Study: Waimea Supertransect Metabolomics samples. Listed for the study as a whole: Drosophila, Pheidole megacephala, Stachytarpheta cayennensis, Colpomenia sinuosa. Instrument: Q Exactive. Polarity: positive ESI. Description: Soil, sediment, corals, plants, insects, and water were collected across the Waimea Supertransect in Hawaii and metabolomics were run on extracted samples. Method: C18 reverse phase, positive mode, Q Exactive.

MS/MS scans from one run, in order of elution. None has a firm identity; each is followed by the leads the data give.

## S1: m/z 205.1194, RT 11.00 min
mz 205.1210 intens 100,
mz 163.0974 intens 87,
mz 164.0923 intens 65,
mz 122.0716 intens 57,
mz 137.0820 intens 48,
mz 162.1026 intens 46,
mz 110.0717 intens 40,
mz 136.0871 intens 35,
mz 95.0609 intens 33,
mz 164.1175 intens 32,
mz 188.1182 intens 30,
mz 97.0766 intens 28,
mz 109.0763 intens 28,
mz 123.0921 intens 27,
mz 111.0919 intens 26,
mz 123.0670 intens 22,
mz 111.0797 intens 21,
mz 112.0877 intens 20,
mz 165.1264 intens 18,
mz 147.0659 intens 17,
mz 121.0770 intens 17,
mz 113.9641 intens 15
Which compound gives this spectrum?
Best ion formula, uncertain: C9H13N6+. Another ion of the same compound would help confirm this. Confidence 0.80.
Fragment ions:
205.1210: C9H13N6+ (precursor)
163.0974: C8H11N4+ loss of CH2N2
123.0921: C7H11N2+ loss of C2H2N4
123.0670: C5H7N4+ loss of C4H6N2
121.0770: C7H9N2+ loss of C2H4N4
112.0877: C5H10N3+ loss of C4H3N3
111.0919: C6H11N2+ loss of C3H2N4
110.0717: C5H8N3+ loss of C4H5N3
109.0763: C6H9N2+ loss of C3H4N4
97.0766: C5H9N2+
95.0609: C5H7N2+

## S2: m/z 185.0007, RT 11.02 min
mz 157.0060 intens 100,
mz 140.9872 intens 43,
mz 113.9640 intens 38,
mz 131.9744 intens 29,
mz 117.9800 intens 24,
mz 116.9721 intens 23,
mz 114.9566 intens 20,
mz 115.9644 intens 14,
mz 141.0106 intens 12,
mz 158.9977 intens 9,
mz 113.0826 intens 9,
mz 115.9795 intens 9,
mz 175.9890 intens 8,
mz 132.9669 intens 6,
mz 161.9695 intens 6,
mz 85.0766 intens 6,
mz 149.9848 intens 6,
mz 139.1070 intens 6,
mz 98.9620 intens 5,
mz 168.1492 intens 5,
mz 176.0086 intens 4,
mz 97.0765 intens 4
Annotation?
Reads as inorganic or metal-containing ion. Confidence 0.80.

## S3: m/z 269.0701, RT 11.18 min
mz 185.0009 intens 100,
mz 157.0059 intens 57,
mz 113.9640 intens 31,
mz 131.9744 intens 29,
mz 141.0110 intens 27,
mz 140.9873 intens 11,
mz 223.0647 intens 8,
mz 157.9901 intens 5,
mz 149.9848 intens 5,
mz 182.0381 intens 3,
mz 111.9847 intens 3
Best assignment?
Likely iron adduct ion: FeC9H17N4O2+. Confidence 0.64.
